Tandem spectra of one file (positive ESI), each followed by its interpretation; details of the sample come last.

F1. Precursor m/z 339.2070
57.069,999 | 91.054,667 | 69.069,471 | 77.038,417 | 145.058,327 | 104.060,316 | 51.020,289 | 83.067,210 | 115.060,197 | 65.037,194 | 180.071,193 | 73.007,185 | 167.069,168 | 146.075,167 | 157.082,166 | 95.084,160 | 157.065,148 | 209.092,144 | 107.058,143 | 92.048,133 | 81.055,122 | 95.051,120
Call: Tentative composition C21H27N2O2+. A better scan would help confirm this. Confidence 0.76. Retention time: 2.5 min.
Annotated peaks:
- 157.065 C11H9O+ (C10H18N2O lost)
- 95.084 C7H11+
- 92.048 C6H6N+
- 91.054 C7H7+
- 77.038 C6H5+
- 69.069 C5H9+
- 65.037 C5H5+
- 57.069 C4H9+

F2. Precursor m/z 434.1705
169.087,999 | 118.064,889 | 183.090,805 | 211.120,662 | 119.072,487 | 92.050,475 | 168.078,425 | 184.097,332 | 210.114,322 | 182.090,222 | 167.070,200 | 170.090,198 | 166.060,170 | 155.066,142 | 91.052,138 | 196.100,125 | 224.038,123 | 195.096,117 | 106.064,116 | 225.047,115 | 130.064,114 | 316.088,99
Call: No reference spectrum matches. Tentative formulas, best first: C24H24N3O5+, score 0.20. By mass alone: 92.050 C6H6N+. Retention time: 2.8 min.

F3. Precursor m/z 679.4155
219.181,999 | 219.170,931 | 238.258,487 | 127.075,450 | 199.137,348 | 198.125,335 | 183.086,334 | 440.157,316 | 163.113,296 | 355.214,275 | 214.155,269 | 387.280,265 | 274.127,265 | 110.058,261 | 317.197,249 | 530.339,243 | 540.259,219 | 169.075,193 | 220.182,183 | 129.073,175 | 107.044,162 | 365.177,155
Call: Ion formula C39H60NaO8+; adduct and structure open. This ion alone may not settle the call. Retention time: 2.8 min.

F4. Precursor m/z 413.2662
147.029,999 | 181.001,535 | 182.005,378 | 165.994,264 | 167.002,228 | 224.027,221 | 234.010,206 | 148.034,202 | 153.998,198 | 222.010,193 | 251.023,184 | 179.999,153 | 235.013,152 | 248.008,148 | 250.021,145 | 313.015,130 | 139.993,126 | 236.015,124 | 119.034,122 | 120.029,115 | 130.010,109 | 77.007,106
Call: Tentative composition C24H38NaO4+. This ion alone may not settle the call. Much of the strong signal is not assigned to this ion. Retention time: 2.4 min.

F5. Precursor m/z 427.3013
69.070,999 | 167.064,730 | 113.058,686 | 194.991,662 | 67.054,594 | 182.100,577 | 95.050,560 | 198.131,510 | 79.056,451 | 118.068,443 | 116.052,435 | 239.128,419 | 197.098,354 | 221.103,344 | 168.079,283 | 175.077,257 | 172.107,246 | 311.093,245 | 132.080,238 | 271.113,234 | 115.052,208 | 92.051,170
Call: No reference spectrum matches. Formula: undetermined. By mass alone: 95.050 C6H7O+, 69.070 C5H9+. Retention time: 2.6 min.

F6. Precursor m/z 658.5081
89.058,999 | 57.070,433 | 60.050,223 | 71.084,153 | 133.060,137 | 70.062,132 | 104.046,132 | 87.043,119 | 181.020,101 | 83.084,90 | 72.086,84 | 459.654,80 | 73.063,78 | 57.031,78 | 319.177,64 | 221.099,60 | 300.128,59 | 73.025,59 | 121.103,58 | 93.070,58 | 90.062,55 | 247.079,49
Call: Likely formula C33H68O11 ([M+NH4]+, ion C33H72NO11+). A better scan would help confirm this. Confidence 0.92. Retention time: 2.6 min.
Candidates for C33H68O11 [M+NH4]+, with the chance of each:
- C13-Alcohol-10-ethoxylate, CCCCCCCCCCCCCOCCOCCOCCOCCOCCOCCOCCOCCOCCOCCO: 0.47
- CC(C)CCCCCCCCCCOCCOCCOCCOCCOCCOCCOCCOCCOCCOCCO: 0.05
- something else: 0.48
Annotated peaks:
- 300.128 C10H22NO9+
- 247.079 C10H15O7+
- 221.099 C9H17O6+
- 93.070 C7H9+
- 89.058 C4H9O2+
- 87.043 C4H7O2+
- 83.084 C6H11+
- 71.084 C5H11+
- 57.070 C4H9+

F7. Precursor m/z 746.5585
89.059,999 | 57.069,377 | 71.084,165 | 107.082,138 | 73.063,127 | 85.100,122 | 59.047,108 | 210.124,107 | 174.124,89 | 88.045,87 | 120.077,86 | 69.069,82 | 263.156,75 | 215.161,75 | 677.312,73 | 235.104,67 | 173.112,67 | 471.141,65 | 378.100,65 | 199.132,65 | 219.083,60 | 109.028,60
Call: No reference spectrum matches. Formula: undetermined. By mass alone: 89.059 C4H9O2+, 85.100 C6H13+, 71.084 C5H11+, 69.069 C5H9+, 57.069 C4H9+. Possible markers: 89.059 (polyethylene glycol unit). Retention time: 2.6 min.

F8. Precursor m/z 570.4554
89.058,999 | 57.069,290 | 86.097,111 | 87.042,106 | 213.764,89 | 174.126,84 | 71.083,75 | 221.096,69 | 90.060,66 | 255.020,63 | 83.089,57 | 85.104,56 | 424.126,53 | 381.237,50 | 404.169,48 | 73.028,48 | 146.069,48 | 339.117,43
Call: Tentative composition C29H64NO9+. Confidence 0.58. Retention time: 2.6 min.
Candidates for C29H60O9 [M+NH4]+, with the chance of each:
- CCCCCCCCCCCCCOCCOCCOCCOCCOCCOCCOCCOCCO: 0.20
- something else: 0.80
Annotated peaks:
- 174.126 C12H16N+
- 89.058 C4H9O2+
- 87.042 C4H7O2+
- 73.028 C3H5O2+
- 57.069 C4H9+

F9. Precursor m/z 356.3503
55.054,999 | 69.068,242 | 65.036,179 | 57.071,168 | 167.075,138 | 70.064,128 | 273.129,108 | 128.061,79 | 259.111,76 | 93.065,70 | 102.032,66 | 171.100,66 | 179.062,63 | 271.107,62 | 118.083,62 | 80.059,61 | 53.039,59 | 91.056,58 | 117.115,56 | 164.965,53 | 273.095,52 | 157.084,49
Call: Tentative composition C22H46NO2+. Confidence 0.69. Retention time: 2.6 min.
Annotated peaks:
- 70.064 C4H8N+
- 57.071 C4H9+
- 55.054 C4H7+
- 53.039 C4H5+

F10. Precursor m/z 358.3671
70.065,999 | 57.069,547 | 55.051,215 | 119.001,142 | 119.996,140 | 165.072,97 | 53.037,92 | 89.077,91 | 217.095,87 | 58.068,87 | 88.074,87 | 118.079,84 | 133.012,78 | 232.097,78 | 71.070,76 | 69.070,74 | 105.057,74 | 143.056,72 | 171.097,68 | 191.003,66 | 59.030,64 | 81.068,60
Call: Likely formula C22H47NO2 ([M+H]+, ion C22H48NO2+). Confidence 0.84. Retention time: 2.8 min.
Annotated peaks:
- 88.074 C4H10NO+
- 70.065 C4H8N+
- 69.070 C5H9+
- 57.069 C4H9+
- 53.037 C4H5+

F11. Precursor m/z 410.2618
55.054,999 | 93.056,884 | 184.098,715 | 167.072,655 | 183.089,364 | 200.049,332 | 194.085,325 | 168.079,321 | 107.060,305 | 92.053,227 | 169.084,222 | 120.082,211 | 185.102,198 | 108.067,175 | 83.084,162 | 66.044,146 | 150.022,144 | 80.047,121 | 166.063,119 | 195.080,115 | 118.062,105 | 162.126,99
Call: Tentative composition C25H36N3S+. Confidence 0.78. Retention time: 2.8 min.
Annotated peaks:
- 183.089 C12H11N2+
- 168.079 C12H10N+
- 162.126 C11H16N+
- 120.082 C8H10N+
- 107.060 C6H7N2+
- 92.053 C3H10NS+
- 55.054 C4H7+

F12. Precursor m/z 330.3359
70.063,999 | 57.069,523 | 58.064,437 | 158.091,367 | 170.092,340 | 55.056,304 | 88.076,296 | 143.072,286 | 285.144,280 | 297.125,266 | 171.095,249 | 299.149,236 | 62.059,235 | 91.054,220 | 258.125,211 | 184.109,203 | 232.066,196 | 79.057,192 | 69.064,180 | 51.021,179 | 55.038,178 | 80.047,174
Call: Tentative composition C20H44NO2+. Much of the strong signal is not assigned to this ion. Retention time: 2.4 min.

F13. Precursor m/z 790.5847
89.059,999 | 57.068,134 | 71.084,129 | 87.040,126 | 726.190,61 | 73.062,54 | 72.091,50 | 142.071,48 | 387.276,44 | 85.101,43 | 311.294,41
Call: Likely formula C39H80O14 ([M+NH4]+, ion C39H84NO14+). Confidence 0.75. Retention time: 2.6 min.
Candidates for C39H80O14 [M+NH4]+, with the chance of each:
- CCCCCCCCCCCCCOCCOCCOCCOCCOCCOCCOCCOCCOCCOCCOCCOCCOCCO: 0.44
- something else: 0.56
Annotated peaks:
- 311.294 C20H39O2+
- 89.059 C4H9O2+
- 85.101 C6H13+
- 71.084 C5H11+

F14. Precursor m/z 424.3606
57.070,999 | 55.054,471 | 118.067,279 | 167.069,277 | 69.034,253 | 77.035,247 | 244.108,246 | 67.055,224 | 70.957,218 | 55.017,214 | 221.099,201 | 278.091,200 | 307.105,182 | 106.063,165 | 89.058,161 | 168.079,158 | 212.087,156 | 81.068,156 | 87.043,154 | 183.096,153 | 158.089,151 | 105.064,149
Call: Ion formula C22H50NO6+; adduct and structure open. A better scan would help confirm this. Retention time: 2.5 min.

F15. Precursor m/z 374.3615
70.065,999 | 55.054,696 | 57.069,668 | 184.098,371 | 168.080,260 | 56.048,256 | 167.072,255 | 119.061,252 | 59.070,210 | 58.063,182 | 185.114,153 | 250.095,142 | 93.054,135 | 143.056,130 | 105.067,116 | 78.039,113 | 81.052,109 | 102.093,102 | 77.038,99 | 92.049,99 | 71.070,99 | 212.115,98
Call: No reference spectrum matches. Tentative formulas, best first: C22H48NO3+, score 0.39. By mass alone: 93.054 C3H9O3+, 70.065 C4H8N+, 57.069 C4H9+, 56.048 C3H6N+, 55.054 C4H7+. Possible markers: 70.065 (proline immonium). Retention time: 2.5 min.

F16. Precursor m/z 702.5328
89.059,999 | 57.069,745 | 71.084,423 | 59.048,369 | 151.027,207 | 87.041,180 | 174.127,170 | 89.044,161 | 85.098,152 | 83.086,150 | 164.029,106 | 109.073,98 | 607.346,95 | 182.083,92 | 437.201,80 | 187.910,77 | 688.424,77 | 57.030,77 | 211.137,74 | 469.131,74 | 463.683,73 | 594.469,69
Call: Tentative composition C35H76NO12+. Confidence 0.65. Retention time: 2.6 min.
Annotated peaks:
- 174.127 C12H16N+
- 89.059 C4H9O2+
- 83.086 C6H11+
- 71.084 C5H11+
- 59.048 C3H7O+
- 57.069 C4H9+

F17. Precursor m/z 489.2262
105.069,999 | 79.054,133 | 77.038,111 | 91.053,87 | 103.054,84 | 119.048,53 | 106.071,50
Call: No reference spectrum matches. Tentative formulas, best first: C30H33O6+, score 0.42; C21H38NaO11+, score 0.10. By mass alone: 79.054 C6H7+. Retention time: 2.6 min.

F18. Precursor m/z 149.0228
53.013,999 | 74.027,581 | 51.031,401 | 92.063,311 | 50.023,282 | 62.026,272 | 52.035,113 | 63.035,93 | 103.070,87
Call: Tentative composition C8H5O3+. Much of the strong signal is not assigned to this ion. Retention time: 2.5 min.

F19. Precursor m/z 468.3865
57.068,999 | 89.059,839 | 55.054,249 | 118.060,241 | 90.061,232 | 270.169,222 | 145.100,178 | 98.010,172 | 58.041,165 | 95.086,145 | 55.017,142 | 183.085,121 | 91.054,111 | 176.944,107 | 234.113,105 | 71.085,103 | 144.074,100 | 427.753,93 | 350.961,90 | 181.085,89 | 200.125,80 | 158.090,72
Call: Tentative composition C24H54NO7+. A better scan would help confirm this. Confidence 0.73. Retention time: 2.5 min.
Candidates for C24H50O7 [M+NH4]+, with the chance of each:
- Hexaethylene glycol monododecyl ether, CCCCCCCCCCCCOCCOCCOCCOCCOCCOCCO: 0.24
- CCCCCCCCCCCCCOCC(O)COCCOCCOCCOCCO: 0.03
- something else: 0.73
Annotated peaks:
- 183.085 C6H15O6+
- 181.085 C10H13O3+
- 145.100 C11H13+
- 95.086 C7H11+
- 91.054 C7H7+
- 71.085 C5H11+
- 57.068 C4H9+
- 55.054 C4H7+
- 55.017 C3H3O+

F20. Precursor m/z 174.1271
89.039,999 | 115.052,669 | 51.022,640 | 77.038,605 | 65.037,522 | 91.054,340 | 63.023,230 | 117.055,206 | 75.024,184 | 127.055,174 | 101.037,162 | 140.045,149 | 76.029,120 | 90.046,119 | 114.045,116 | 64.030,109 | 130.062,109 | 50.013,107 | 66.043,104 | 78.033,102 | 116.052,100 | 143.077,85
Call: [M+H]+ of C12H15N; best candidate, uncertain: 2,2,4-Trimethyl-1,2-dihydroquinoline, CC1=CC(C)(C)Nc2ccccc21. Confidence 0.55. Retention time: 2.8 min.
Candidates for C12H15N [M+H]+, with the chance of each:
- 2,2,4-Trimethyl-1,2-dihydroquinoline, CC1=CC(C)(C)Nc2ccccc21: 0.55
- something else: 0.45
Annotated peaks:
- 101.037 C8H5+ (C4H11N lost)
- 91.054 C7H7+ (C5H9N lost)
- 89.039 C7H5+ (C5H11N lost)
- 78.033 C5H4N+ (C7H12 lost)
- 77.038 C6H5+ (C6H11N lost)
- 65.037 C5H5+ (C7H11N lost)
- 63.023 C5H3+ (C7H13N lost)
- 51.022 C4H3+ (C8H13N lost)

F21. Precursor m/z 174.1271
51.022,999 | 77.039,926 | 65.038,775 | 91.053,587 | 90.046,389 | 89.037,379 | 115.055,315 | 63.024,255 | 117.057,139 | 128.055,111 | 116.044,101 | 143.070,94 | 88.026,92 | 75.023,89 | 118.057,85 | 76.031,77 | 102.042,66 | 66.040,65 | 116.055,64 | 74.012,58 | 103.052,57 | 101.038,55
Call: [M+H]+ of C12H15N; best candidate, uncertain: 2,2,4-Trimethyl-1,2-dihydroquinoline, CC1=CC(C)(C)Nc2ccccc21. Confidence 0.56. Retention time: 2.5 min.
Candidates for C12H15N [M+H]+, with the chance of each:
- 2,2,4-Trimethyl-1,2-dihydroquinoline, CC1=CC(C)(C)Nc2ccccc21: 0.56
- something else: 0.44
Annotated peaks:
- 115.055 C9H7+ (C3H9N lost)
- 101.038 C8H5+ (C4H11N lost)
- 91.053 C7H7+ (C5H9N lost)
- 89.037 C7H5+ (C5H11N lost)
- 77.039 C6H5+ (C6H11N lost)
- 65.038 C5H5+ (C7H11N lost)
- 63.024 C5H3+ (C7H13N lost)
- 51.022 C4H3+ (C8H13N lost)

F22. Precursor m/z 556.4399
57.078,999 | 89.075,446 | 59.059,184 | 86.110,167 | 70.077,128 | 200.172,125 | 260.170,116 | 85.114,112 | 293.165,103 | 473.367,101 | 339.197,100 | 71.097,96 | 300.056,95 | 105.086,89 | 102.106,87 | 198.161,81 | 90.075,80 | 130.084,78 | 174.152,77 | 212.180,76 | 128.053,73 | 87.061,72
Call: Tentative composition C28H62NO9+. A better scan would help confirm this. Much of the strong signal is not assigned to this ion. Retention time: 2.5 min.

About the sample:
Organism or sample type: Antarctic bacteria
MS platform: Agilent QTOF
Preparation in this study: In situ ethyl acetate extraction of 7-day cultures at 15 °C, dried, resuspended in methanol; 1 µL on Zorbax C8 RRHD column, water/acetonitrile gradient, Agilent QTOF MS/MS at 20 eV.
Sample metadata: medium: CGA; treatment: sodium nitroprusside (SNP)
Project: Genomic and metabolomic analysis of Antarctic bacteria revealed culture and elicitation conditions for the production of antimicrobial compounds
Tags: Metabolome, Antarctic, Bacteria
